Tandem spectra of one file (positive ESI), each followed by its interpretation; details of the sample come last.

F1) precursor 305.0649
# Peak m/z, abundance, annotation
69.070, 44, 
111.117, 38, 
112.120, 3, 
123.044, 82, C7H7O2+ (C8H6O5 lost)
137.060, 85, C8H9O2+ (C7H4O5 lost)
138.063, 83, 
139.039, 100, C7H7O3+ (C8H6O4 lost)
139.064, 15, 
151.039, 6, C8H7O3+ (C7H6O4 lost)
155.034, 6, C7H7O4+ (C8H6O3 lost)
157.083, 4, 
171.099, 6, 
179.033, 4, C9H7O4+ (C6H6O3 lost)
213.054, 11, C13H9O3+ (C2H4O4 lost)
233.294, 4, 
241.049, 7, C14H9O4+ (CH2O2 + H2O lost)
245.045, 4, 
245.966, 3, 
246.956, 14, 
259.062, 3, 
286.220, 17, 
292.251, 3, 
-> Ion C15H13O7+, likely [M+H]+ of C15H12O7; structure open. Confidence 0.82. Eluted at 5.4 min.

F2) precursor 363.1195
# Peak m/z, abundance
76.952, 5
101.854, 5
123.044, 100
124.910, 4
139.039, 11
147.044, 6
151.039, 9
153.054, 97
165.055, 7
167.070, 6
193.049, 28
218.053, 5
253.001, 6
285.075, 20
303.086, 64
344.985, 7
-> By mass alone: 167.070 C9H11O3+, 153.054 C8H9O3+, 139.039 C7H7O3+, 123.044 C7H7O2+. Candidate ion formulas, none certain: C17H19N2O7+, score 0.13. Eluted at 6.2 min.

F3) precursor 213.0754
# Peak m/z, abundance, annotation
81.033, 6, C5H5O+ (C5H8O4 lost)
84.960, 8, 
95.049, 3, 
107.049, 29, C7H7O+ (C3H6O4 lost)
123.044, 7, C7H7O2+ (C3H6O3 lost)
131.930, 7, 
135.044, 17, C8H7O2+ (C2H6O3 lost)
140.047, 51, C7H8O3+•
151.039, 4, C8H7O3+ (C2H6O2 lost)
154.062, 4, 
154.967, 5, 
155.070, 48, C8H11O3+ (C2H2O2 lost)
163.039, 41, C9H7O3+ (CH6O2 lost)
167.070, 13, C9H11O3+ (CH2O2 lost)
195.064, 5, C10H11O4+ (H2O lost)
195.091, 100, 
196.094, 6, 
213.076, 5, precursor
-> Ion C10H13O5+, likely [M+H]+ of C10H12O5; structure open. Confidence 0.96. Eluted at 5.9 min.
Possible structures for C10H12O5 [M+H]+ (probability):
Danielone, COc1cc(C(=O)CO)cc(OC)c1O (0.34)
none of these (0.66)

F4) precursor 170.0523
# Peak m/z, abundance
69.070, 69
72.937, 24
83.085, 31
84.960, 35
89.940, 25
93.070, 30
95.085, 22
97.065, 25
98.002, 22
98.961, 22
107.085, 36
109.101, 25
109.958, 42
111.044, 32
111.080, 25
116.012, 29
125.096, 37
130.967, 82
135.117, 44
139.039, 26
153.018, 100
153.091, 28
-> By mass alone: 97.065 C6H9O+, 93.070 C7H9+. Eluted at 5.6 min.

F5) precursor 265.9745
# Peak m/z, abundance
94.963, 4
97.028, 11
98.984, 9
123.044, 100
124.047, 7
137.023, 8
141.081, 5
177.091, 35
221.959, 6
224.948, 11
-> No annotation. Eluted at 5.6 min.

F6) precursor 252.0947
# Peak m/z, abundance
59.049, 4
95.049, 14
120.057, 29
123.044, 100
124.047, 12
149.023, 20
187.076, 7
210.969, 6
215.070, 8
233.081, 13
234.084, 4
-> Ion C13H15O5+, likely [M+H]+ of C13H14O5; structure open. What was isolated is the M+1 isotope of that ion. Confidence 0.76. Eluted at 6.3 min.

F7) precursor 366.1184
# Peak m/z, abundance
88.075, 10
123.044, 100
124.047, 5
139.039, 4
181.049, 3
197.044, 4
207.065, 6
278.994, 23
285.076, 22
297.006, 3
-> Candidate ion formulas, none certain: C17H20NO8+, score 0.63; C12H25NNaO8S+, score 0.13. Under C17H20NO8+: fragment formulas: 285.076 C16H13O5+, 207.065 C11H11O4+, 123.044 C7H7O2+. Eluted at 6.3 min.

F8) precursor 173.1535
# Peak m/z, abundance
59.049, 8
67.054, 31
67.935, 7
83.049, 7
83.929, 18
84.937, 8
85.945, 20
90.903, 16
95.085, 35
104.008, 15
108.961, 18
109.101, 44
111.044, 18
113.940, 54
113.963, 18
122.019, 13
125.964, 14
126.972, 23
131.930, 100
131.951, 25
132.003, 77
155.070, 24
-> Ion C10H21O2+, likely [M+H]+ of C10H20O2; structure open. Some main peaks are unassigned, so the spectrum may be mixed. Eluted at 5.5 min.

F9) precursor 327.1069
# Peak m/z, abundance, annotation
75.026, 21, 
98.984, 100, 
123.044, 15, C7H7O2+
139.038, 5, C7H7O3+ (C8H12O5 lost)
155.001, 7, 
161.058, 4, 
165.054, 6, C9H9O3+ (C6H10O5 lost)
173.012, 4, 
183.065, 3, 
195.064, 34, C10H11O4+ (C5H8O4 lost)
207.066, 17, C11H11O4+ (C4H8O4 lost)
217.049, 4, C12H9O4+ (C3H10O4 lost)
221.080, 33, C12H13O4+ (C3H6O4 lost)
233.037, 6, 
245.045, 6, C13H9O5+ (C2H10O3 lost)
249.076, 24, C13H13O5+ (C2H6O3 lost)
259.204, 4, 
261.075, 54, C14H13O5+ (CH6O3 lost)
263.023, 7, 
273.076, 19, C15H13O5+ (3 H2O lost)
287.326, 4, 
313.924, 3, 
-> Ion formula probably C15H19O8+. Confidence 0.82. Eluted at 6.0 min.

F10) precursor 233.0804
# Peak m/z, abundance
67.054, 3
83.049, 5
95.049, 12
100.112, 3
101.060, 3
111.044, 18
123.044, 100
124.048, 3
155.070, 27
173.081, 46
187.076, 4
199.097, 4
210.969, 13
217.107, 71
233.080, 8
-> Ion formula C13H13O4+; adduct and structure open. This ion alone may not settle the call. Eluted at 6.2 min.

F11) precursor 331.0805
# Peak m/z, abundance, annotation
91.054, 100, C7H7+
98.984, 69, 
117.075, 6, 
123.044, 42, C7H7O2+
149.023, 59, C8H5O3+ (C9H10O4 lost)
149.060, 28, C9H9O2+ (C8H6O5 lost)
207.066, 6, C11H11O4+ (C6H4O3 lost)
224.062, 6, 
-> Ion formula C17H15O7+; adduct and structure open. This scan alone may not settle the call. Confidence 0.98. Eluted at 6.3 min.

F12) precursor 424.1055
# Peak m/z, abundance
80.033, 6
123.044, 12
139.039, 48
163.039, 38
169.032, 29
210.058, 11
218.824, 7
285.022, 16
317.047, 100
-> Candidate ion formulas, none certain: C19H22NO8S+, score 0.61. Under C19H22NO8S+: fragments: 317.047 C16H13O5S+, 210.058 C10H12NO2S+, 169.032 C8H9O2S+, 163.039 C9H7O3+, 139.039 C7H7O3+, 123.044 C7H7O2+. Eluted at 6.3 min.

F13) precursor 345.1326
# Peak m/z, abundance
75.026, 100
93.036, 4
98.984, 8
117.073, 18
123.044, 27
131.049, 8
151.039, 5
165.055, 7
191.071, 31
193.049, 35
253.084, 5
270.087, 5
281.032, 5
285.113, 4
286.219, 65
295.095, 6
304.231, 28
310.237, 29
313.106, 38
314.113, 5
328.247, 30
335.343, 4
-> Ion formula probably C19H21O6+. This scan alone may not settle the call. Some main peaks are unassigned, so the spectrum may be mixed. Eluted at 5.6 min.

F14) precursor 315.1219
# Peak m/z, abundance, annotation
91.054, 100, C7H7+
92.057, 60, 
123.044, 47, C7H7O2+ (C11H12O3 lost)
124.047, 6, 
136.880, 6, 
139.039, 70, C7H7O3+ (C11H12O2 lost)
140.043, 8, 
145.094, 7, 
149.024, 44, C8H5O3+ (C10H14O2 lost)
149.059, 77, C9H9O2+ (C9H10O3 lost)
150.027, 35, 
161.060, 15, C10H9O2+ (C8H10O3 lost)
163.039, 15, C9H7O3+ (C9H12O2 lost)
181.051, 9, 
191.070, 11, C11H11O3+ (C7H8O2 lost)
205.050, 9, C11H9O4+ (C7H10O lost)
223.076, 10, C15H11O2+ (C3H8O3 lost)
233.045, 10, C12H9O5+ (C6H10 lost)
255.101, 24, C16H15O3+ (C2H4O2 lost)
283.096, 47, C17H15O4+ (CH4O lost)
285.978, 6, 
315.122, 8, precursor
-> Ion C18H19O5+, likely [M+H]+ of C18H18O5; structure open. Confidence 0.88. Eluted at 5.9 min.

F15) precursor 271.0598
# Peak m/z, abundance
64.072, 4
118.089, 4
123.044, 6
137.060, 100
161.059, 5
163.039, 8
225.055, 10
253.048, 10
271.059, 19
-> Ion formula C15H11O5+; adduct and structure open. Eluted at 5.9 min.

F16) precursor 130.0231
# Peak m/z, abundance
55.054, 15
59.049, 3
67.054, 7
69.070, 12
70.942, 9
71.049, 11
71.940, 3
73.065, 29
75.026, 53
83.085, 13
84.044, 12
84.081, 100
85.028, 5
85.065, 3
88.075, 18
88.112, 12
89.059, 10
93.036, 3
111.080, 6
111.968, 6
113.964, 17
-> Not annotated. Eluted at 5.4 min.

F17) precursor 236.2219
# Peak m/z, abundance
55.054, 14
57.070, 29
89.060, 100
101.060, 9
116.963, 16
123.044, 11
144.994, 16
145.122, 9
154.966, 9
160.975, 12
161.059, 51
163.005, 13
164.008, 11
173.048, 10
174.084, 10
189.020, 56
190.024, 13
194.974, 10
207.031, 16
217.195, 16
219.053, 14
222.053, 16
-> Ion formula probably C12H30NO3+. Eluted at 6.2 min.

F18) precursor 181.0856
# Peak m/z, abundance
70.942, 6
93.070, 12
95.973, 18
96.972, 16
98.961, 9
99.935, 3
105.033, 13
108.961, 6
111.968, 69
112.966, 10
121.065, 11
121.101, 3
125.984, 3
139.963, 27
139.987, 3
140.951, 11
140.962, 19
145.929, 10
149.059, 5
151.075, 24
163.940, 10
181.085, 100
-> Ion C10H13O3+, likely [M+H]+ of C10H12O3; structure open. Some main peaks are unassigned, so the spectrum may be mixed. Eluted at 5.9 min.

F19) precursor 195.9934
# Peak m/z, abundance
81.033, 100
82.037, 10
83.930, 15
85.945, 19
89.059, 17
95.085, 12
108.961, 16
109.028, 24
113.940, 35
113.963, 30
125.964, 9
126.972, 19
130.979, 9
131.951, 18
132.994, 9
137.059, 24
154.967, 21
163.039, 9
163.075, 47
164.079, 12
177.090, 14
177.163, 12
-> Not annotated. Eluted at 6.2 min.

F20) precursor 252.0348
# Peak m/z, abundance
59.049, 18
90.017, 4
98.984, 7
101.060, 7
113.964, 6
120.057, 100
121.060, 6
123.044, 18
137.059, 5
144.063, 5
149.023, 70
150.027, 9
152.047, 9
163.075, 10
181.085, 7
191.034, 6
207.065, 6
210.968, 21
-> Unknown. Eluted at 6.1 min.

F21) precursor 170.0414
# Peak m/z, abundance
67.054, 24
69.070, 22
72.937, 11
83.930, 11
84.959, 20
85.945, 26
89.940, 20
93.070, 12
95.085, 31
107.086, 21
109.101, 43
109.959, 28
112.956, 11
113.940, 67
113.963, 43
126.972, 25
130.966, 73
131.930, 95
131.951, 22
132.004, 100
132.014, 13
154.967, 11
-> By mass alone: 93.070 C7H9+. Eluted at 6.0 min.

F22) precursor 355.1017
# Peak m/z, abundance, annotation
161.096, 7, C11H13O+ (C5H6O8 lost)
177.091, 6, C11H13O2+ (C5H6O7 lost)
193.049, 6, C10H9O4+ (C6H10O5 lost)
205.049, 100, C11H9O4+ (C5H10O5 lost)
206.053, 7, 
217.049, 6, C12H9O4+ (C4H10O5 lost)
231.065, 8, C13H11O4+ (C3H8O5 lost)
235.059, 85, C12H11O5+ (C4H8O4 lost)
236.063, 8, 
245.080, 8, C14H13O4+ (C2H6O5 lost)
249.184, 13, 
259.060, 50, C14H11O5+ (C2H8O4 lost)
260.063, 3, 
271.059, 13, C15H11O5+ (CH8O4 lost)
273.076, 4, C15H13O5+ (CH6O4 lost)
283.059, 18, C16H11O5+ (H8O4 lost)
289.070, 17, C15H13O6+ (CH6O3 lost)
301.070, 20, C16H13O6+ (3 H2O lost)
319.081, 11, C16H15O7+ (2 H2O lost)
-> [M+H]+ of C16H18O9; a weak lead is Biflorin, Cc1cc(=O)c2c(O)c(C3OC(CO)C(O)C(O)C3O)c(O)cc2o1 or something close to it. Confidence 0.52. Eluted at 5.5 min.
Possible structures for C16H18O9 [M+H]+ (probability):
Biflorin, Cc1cc(=O)c2c(O)c(C3OC(CO)C(O)C(O)C3O)c(O)cc2o1 (0.26)
Isobiflorin, Cc1cc(=O)c2c(O)cc(O)c(C3OC(CO)C(O)C(O)C3O)c2o1 (0.21)
none of these (0.53)

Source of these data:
Organisms in the study include: Aspergillaceae sp., Meruliaceae sp.
Acquired on: Q Exactive Plus
Extract: 50/50 methanol/water
Material: unwetted wood shavings
Dataset: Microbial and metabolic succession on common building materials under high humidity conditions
